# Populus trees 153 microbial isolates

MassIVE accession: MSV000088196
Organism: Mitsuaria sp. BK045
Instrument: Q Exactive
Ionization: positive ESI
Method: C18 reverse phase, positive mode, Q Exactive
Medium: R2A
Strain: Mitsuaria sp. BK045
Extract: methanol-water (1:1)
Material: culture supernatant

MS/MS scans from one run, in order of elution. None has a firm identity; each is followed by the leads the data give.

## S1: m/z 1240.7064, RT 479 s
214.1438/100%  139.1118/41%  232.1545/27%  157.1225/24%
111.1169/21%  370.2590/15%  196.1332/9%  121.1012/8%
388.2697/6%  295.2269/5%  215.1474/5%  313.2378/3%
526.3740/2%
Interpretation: Low-mass fragments fit 157.1225 C9H17O2+, 139.1118 C9H15O+, 121.1012 C9H13+, 111.1169 C8H15+. No formula scored well. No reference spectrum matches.

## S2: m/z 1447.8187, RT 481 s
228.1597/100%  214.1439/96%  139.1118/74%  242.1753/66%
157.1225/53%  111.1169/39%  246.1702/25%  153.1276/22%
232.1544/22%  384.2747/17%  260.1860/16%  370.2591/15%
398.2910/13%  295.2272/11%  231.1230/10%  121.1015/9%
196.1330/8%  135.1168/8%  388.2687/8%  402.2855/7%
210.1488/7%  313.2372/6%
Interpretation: Low-mass fragments fit 157.1225 C9H17O2+, 153.1276 C10H17O+, 139.1118 C9H15O+, 135.1168 C10H15+, 121.1015 C9H13+, 111.1169 C8H15+. No formula scored well. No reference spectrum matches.

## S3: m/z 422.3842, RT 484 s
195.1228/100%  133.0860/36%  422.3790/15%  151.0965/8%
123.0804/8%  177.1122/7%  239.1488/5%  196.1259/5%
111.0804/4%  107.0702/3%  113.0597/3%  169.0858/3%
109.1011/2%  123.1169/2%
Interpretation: C23H52NO5+; most likely C23H48O5 as [M+NH4]+. No structure assigned.
Annotated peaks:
  111.0804 = C7H11O+
  123.0804 = C8H11O+
  151.0965 = C6H15O4+
  195.1228 = C8H19O5+
Possible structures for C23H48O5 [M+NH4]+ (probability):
  2-[2-[2-(2-pentadecoxyethoxy)ethoxy]ethoxy]ethanol, CCCCCCCCCCCCCCCOCCOCCOCCOCCO (48%)
  other (52%)

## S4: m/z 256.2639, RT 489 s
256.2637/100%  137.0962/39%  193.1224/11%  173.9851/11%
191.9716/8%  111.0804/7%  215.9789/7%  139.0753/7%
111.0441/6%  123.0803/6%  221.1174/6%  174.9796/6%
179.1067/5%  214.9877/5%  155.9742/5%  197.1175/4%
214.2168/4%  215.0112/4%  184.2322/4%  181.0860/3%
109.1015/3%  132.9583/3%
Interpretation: Ion formula probably C16H34NO+. Possibly formed in the source.

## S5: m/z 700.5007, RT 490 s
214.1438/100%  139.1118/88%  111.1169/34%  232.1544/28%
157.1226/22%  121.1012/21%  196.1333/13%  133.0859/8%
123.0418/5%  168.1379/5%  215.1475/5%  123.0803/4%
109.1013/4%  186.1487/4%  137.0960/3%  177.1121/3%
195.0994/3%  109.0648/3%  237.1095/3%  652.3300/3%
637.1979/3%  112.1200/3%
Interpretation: Low-mass fragments fit 157.1226 C9H17O2+, 139.1118 C9H15O+, 133.0859 C6H13O3+, 121.1012 C9H13+, 111.1169 C8H15+. No formula scored well. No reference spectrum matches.

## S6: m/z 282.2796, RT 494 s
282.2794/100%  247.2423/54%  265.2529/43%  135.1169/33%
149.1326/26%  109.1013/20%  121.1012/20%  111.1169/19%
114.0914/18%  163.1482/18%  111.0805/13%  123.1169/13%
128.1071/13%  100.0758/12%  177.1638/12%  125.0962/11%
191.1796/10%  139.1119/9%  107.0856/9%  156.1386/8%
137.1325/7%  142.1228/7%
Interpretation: A weak lead: FA 18:1 amide, C18H35NO, [M+H]+.
Annotated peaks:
  100.0758 = C5H10NO+ loss of C13H26
  107.0856 = C8H11+ loss of C10H25NO
  109.1013 = C8H13+ loss of C10H23NO
  111.0805 = C7H11O+ loss of C11H25N
  111.1169 = C8H15+ loss of C10H21NO
  114.0914 = C6H12NO+ loss of C12H24
  121.1012 = C9H13+ loss of C9H23NO
  123.1169 = C9H15+ loss of C9H21NO
  125.0962 = C8H13O+ loss of C10H23N
  128.1071 = C7H14NO+ loss of C11H22
  135.1169 = C10H15+ loss of C8H21NO
  137.1325 = C10H17+ loss of C8H19NO
  139.1119 = C9H15O+ loss of C9H21N
  142.1228 = C8H16NO+ loss of C10H20
  149.1326 = C11H17+ loss of C7H19NO
  156.1386 = C9H18NO+ loss of C9H18
  247.2423 = C18H31+ loss of H2O + NH3
  265.2529 = C18H33O+ loss of NH3
  282.2794 = C18H36NO+ (precursor)

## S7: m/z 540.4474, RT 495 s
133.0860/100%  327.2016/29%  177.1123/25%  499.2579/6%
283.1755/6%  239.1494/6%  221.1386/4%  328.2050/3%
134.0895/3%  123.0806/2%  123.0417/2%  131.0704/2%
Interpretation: Tentatively CCCCCCCCCCCCCCOCCOCCOCCOCCOCCOCCOCCO or a related isomer (C28H58O8, [M+NH4]+). Class: Organooxygen compounds.
Annotated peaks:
  239.1494 = C10H23O6+
  283.1755 = C12H27O7+
  327.2016 = C14H31O8+
Possible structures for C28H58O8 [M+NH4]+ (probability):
  CCCCCCCCCCCCCCOCCOCCOCCOCCOCCOCCOCCO (51%)
  CCCCCCCCCCCCC(C)OCCOCCOCCOCCOCCOCCOCCO (in silico) (3%)
  other (46%)

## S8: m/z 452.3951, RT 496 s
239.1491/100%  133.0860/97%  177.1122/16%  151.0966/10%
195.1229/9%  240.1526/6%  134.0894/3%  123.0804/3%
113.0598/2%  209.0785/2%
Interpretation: C24H54NO6+; most likely C24H50O6 as [M+NH4]+. No structure assigned. Class: Organooxygen compounds.
Annotated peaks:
  151.0966 = C6H15O4+
  195.1229 = C8H19O5+
  239.1491 = C10H23O6+
Possible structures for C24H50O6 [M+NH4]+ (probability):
  CCCCCCCCCCCCCCOCCOCCOCCOCCOCCO (30%)
  CCCCCCCCCCCCC(C)OCCOCCOCCOCCOCCO (in silico) (5%)
  other (65%)

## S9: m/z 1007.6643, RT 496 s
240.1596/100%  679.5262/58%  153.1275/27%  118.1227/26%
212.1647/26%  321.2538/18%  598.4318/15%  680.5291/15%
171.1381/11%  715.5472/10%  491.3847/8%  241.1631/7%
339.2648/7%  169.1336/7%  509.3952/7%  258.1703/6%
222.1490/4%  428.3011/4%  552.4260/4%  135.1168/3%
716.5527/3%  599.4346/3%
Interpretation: Tentatively CCCCCCCC(CC(=O)NC(CO)C(=O)NC(CO)CC(C)C)OC(=O)CC(CCCCCCC)OC(=O)CC(CCCCCCC)OC1OC(C)C(O)C(OC2OC(C)C(O)C(O)C2O)C1O or a related isomer (C51H94N2O17, [M+H]+). Class: Fatty Acyls.
Annotated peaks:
  118.1227 = C6H16NO+
  153.1275 = C10H17O+
  169.1336 = C9H17N2O+
  171.1381 = C10H19O2+
  212.1647 = C12H22NO2+
  222.1490 = C13H20NO2+
  240.1596 = C13H22NO3+
  258.1703 = C13H24NO4+
  321.2538 = C19H33N2O2+
  339.2648 = C19H35N2O3+
  428.3011 = C23H42NO6+
  491.3847 = C29H51N2O4+
  509.3952 = C29H53N2O5+
  598.4318 = C33H60NO8+
  679.5262 = C39H71N2O7+
  715.5472 = C39H75N2O9+
Possible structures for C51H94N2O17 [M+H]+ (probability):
  CCCCCCCC(CC(=O)NC(CO)C(=O)NC(CO)CC(C)C)OC(=O)CC(CCCCCCC)OC(=O)CC(CCCCCCC)OC1OC(C)C(O)C(OC2OC(C)C(O)C(O)C2O)C1O (19%)
  other (81%)

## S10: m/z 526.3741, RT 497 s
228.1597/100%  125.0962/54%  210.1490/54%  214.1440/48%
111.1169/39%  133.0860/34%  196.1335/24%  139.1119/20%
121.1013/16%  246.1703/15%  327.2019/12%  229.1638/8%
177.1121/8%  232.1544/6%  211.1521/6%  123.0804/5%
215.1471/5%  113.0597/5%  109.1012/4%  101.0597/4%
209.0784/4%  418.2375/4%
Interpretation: Ion formula probably C29H52NO7+.
Annotated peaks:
  101.0597 = C5H9O2+
  109.1012 = C8H13+
  111.1169 = C8H15+
  113.0597 = C6H9O2+
  121.1013 = C9H13+
  123.0804 = C8H11O+
  125.0962 = C8H13O+
  139.1119 = C9H15O+
  196.1335 = C11H18NO2+
  210.1490 = C12H20NO2+
  214.1440 = C11H20NO3+
  228.1597 = C12H22NO3+
  232.1544 = C11H22NO4+
  246.1703 = C12H24NO4+
Possible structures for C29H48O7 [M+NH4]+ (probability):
  Rapisterone C, CCC(CC(O)C(C)(O)C1CCC2(O)C3=CC(=O)C4CC(O)C(O)CC4(C)C3CCC12C)C(C)(C)O (15%)
  COC(CCC(C)(C)O)C(C)(O)C1CCC2(OC)C3=CC(=O)C4CC(O)C(O)CC4(C)C3CCC12C (4%)
  COC(CCC(C)(C)OC)C(C)(O)C1CCC2(O)C3=CC(=O)C4CC(O)C(O)CC4(C)C3CCC12C (4%)
  other (77%)

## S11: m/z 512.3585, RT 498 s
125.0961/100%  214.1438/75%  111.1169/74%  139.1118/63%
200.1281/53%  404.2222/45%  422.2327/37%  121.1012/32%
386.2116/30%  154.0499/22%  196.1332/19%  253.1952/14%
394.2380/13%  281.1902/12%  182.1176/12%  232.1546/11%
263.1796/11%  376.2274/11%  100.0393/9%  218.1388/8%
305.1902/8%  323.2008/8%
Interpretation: Ion formula probably C28H50NO7+.
Annotated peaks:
  100.0393 = C4H6NO2+
  111.1169 = C8H15+
  121.1012 = C9H13+
  125.0961 = C8H13O+
  139.1118 = C9H15O+
  154.0499 = C7H8NO3+
  182.1176 = C10H16NO2+
  196.1332 = C11H18NO2+
  200.1281 = C10H18NO3+
  214.1438 = C11H20NO3+
  218.1388 = C10H20NO4+
  232.1546 = C11H22NO4+
  253.1952 = C19H25+
  263.1796 = C20H23+
  281.1902 = C20H25O+

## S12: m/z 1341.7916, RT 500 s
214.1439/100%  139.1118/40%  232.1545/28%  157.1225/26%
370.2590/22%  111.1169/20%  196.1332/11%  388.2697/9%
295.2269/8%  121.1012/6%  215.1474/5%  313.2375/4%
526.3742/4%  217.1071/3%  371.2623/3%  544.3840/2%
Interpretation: Low-mass fragments fit 157.1225 C9H17O2+, 139.1118 C9H15O+, 121.1012 C9H13+, 111.1169 C8H15+. No formula scored well. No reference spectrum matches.

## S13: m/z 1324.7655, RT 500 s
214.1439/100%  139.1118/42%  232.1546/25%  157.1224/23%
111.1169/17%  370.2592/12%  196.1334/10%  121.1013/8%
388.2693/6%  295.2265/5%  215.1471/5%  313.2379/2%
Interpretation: Low-mass fragments fit 157.1224 C9H17O2+, 139.1118 C9H15O+, 121.1013 C9H13+, 111.1169 C8H15+. No formula scored well. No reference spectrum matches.

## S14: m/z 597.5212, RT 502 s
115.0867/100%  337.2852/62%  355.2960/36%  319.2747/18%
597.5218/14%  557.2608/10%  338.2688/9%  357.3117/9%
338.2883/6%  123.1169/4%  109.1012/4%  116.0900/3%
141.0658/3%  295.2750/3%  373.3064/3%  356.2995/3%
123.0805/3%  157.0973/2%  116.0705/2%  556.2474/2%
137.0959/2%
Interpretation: C35H69N2O5+; most likely C35H68N2O5 as [M+H]+. No structure assigned. Class: Carboxylic acids and derivatives.
Annotated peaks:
  115.0867 = C5H11N2O+
  319.2747 = C20H35N2O+
  337.2852 = C20H37N2O2+
  338.2688 = C20H36NO3+
  355.2960 = C20H39N2O3+
  357.3117 = C20H41N2O3+
  597.5218 = C35H69N2O5+ (precursor)
Possible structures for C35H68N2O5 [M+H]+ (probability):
  CCCCCCCCCCCCC(CC(=O)NC(CCCN)C(=O)O)OC(=O)CCCCCCCCCCCC(C)C (in silico) (7%)
  CC(C)CCCCCCCCCCCC(=O)OC(CCCCCCCCCC(C)C)CC(=O)NC(CCCN)C(=O)O (in silico) (5%)
  other (88%)

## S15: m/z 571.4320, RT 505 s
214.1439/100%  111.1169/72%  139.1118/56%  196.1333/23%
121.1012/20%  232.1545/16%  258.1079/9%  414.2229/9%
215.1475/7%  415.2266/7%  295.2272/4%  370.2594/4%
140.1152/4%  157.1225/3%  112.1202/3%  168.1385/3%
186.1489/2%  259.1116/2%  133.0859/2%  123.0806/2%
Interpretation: Ion formula probably C31H59N2O7+.
Annotated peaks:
  111.1169 = C8H15+
  121.1012 = C9H13+
  139.1118 = C9H15O+
  196.1333 = C11H18NO2+
  214.1439 = C11H20NO3+
  232.1545 = C11H22NO4+

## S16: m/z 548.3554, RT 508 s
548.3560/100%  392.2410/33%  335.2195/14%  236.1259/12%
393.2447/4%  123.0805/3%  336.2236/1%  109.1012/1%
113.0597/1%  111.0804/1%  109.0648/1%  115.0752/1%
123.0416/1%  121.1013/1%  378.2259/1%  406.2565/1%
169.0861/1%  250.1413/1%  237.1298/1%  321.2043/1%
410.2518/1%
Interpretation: C29H51NNaO7+; most likely C29H51NO7 as [M+Na]+. No structure assigned.
Annotated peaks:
  123.0805 = C8H11O+
  236.1259 = C11H19NNaO3+
  335.2195 = C18H32NaO4+
  392.2410 = C20H35NNaO5+ loss of C9H16O2
  548.3560 = C29H51NNaO7+ (precursor)

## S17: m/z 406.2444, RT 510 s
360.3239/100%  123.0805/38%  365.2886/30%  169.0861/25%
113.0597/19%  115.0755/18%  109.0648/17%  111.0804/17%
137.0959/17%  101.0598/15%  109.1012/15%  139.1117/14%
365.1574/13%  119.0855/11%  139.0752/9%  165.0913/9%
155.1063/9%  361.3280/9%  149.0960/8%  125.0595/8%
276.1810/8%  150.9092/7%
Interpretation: Low-mass fragments fit 149.0960 C10H13O+, 139.1117 C9H15O+, 137.0959 C9H13O+, 125.0595 C7H9O2+, 123.0805 C8H11O+, 119.0855 C9H11+, 115.0755 C6H11O2+, 113.0597 C6H9O2+, 111.0804 C7H11O+, 109.1012 C8H13+, 109.0648 C7H9O+, 101.0598 C5H9O2+. No formula scored well. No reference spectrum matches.

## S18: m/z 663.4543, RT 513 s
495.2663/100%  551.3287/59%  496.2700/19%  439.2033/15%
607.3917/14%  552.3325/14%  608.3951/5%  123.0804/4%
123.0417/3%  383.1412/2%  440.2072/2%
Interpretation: Likely Tris(2,4-di-tert-butylphenyl)phosphate, CC(C)(C)c1ccc(OP(=O)(Oc2ccc(C(C)(C)C)cc2C(C)(C)C)Oc2ccc(C(C)(C)C)cc2C(C)(C)C)c(C(C)(C)C)c1 (C42H63O4P, [M+H]+). Class: Organic phosphoric acids and derivatives.
Annotated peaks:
  123.0804 = C8H11O+
  439.2033 = C26H32O4P+
  495.2663 = C30H40O4P+ loss of C12H24
  551.3287 = C34H48O4P+ loss of C8H16
  607.3917 = C38H56O4P+ loss of C4H8
Possible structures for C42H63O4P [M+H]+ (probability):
  Tris(2,4-di-tert-butylphenyl)phosphate, CC(C)(C)c1ccc(OP(=O)(Oc2ccc(C(C)(C)C)cc2C(C)(C)C)Oc2ccc(C(C)(C)C)cc2C(C)(C)C)c(C(C)(C)C)c1 (83%)
  other (17%)

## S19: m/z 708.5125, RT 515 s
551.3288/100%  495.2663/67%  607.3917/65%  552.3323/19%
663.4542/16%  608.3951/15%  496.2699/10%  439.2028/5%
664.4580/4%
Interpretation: Precursor loses C2H7N to 663.4542. Candidate ion formulas, none certain: C44H71NO4P+ 0.11. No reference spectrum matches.

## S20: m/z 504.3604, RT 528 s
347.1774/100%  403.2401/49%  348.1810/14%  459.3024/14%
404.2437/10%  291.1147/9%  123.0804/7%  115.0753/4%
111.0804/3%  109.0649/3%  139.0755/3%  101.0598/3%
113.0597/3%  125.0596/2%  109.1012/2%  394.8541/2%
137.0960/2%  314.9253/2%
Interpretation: Precursor loses C2H7N to 459.3024. Low-mass fragments fit 123.0804 C8H11O+. Candidate ion formulas, none certain: C30H51NO3P+ 0.10. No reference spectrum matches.

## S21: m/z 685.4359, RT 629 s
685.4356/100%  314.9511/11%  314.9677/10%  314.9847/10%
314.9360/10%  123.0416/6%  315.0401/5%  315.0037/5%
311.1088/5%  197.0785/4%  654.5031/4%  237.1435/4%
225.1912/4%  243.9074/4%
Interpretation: The ion is C42H63NaO4P+. This ion alone may not settle the call.

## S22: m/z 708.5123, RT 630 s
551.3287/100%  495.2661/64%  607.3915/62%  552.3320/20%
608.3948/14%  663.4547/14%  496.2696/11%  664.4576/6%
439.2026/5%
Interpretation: Precursor loses C2H7N to 663.4547. Candidate ion formulas, none certain: C44H71NO4P+ 0.17. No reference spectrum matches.

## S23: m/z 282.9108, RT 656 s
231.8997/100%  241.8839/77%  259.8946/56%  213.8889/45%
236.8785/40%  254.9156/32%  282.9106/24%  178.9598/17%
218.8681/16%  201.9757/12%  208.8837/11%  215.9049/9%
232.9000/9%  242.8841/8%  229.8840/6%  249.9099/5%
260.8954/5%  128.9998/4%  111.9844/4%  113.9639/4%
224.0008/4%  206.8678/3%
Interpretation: Likely inorganic or metal-containing ion.
